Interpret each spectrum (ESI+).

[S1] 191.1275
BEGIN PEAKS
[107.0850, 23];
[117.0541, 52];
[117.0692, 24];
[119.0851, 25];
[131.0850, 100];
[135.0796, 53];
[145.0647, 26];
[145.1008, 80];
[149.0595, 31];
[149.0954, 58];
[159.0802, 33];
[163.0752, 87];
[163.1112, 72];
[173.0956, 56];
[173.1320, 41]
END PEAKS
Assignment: Ion formula C9H19O4+; adduct and structure open. A better scan would help confirm this. It comes off at 6.2 min.

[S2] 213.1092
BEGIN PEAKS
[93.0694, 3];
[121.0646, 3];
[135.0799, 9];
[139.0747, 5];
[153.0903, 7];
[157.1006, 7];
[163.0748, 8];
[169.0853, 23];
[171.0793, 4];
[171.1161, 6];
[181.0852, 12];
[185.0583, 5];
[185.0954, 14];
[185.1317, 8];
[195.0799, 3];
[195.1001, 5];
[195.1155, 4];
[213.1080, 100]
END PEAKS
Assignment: Ion formula C9H18NaO4+; adduct and structure open. This ion alone may not settle the call. It comes off at 6.2 min.

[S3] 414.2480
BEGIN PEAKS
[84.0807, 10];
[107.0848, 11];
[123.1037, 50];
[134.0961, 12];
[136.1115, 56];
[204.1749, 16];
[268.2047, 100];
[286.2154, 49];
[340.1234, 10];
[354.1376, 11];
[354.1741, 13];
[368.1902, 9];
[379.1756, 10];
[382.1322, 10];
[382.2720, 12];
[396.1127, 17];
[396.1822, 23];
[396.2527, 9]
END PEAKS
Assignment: Ion formula probably C21H36NO7+. A better scan would help confirm this. (p = 0.72). It comes off at 6.2 min.
Annotated peaks: 84.0807: C5H10N+ | 107.0848: C8H11+ | 134.0961: C9H12N+ | 136.1115: C9H14N+ | 268.2047: C19H26N+ | 286.2154: C19H28NO+

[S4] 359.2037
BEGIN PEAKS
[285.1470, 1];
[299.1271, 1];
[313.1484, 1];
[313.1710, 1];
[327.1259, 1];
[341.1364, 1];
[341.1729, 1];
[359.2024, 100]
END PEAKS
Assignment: Ion formula C14H27N6O5+; adduct and structure open. A better scan would help confirm this. It comes off at 6.2 min.

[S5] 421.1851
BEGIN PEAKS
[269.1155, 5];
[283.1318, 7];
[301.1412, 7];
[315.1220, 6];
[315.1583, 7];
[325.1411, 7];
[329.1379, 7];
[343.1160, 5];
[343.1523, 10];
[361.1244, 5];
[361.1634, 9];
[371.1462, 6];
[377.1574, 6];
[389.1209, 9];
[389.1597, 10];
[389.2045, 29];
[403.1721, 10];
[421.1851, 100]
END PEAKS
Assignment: C22H29O8+; most likely C22H28O8 as [M+H]+. No structure assigned. (p = 0.83). It comes off at 6.2 min.
Annotated peaks: 269.1155: C17H17O3+ | 283.1318: C18H19O3+ | 301.1412: C18H21O4+ | 315.1220: C18H19O5+ | 315.1583: C19H23O4+ | 325.1411: C20H21O4+ (C2H8O4 lost) | 343.1160: C19H19O6+ (C3H10O2 lost) | 343.1523: C20H23O5+ (C2H6O3 lost) | 361.1634: C20H25O6+ (C2H4O2 lost) | 371.1462: C21H23O6+ (CH6O2 lost) | 377.1574: C20H25O7+ (C2H4O lost) | 403.1721: C22H27O7+ (H2O lost) | 421.1851: C22H29O8+ precursor

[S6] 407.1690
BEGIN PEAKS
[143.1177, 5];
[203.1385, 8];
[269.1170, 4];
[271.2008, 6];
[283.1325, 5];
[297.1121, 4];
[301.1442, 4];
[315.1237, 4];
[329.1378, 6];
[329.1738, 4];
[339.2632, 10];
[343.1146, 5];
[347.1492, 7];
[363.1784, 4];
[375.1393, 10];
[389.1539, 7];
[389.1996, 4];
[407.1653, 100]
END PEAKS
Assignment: Mass differences fit CO2 to 363.1784. Low-mass fragments fit 143.1177 C7H15N2O+. It comes off at 6.2 min.

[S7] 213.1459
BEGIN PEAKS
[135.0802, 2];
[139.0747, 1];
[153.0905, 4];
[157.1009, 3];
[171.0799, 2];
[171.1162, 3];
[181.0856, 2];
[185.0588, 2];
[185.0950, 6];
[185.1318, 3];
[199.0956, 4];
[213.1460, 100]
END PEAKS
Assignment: Low-mass fragments fit 153.0905 C9H13O2+, 139.0747 C8H11O2+. It comes off at 6.2 min.

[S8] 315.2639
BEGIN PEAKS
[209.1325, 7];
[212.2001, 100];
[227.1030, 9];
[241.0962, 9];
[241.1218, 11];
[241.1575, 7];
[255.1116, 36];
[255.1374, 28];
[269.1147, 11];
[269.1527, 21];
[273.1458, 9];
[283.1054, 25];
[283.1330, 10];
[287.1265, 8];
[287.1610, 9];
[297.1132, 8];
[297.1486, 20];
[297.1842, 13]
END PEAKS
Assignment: Ion formula probably C17H35N2O3+. A better scan would help confirm this. It comes off at 6.3 min.

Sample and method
Source given for the study: environmental samples
Acquired on: LTQ Orbitrap Elite
Material: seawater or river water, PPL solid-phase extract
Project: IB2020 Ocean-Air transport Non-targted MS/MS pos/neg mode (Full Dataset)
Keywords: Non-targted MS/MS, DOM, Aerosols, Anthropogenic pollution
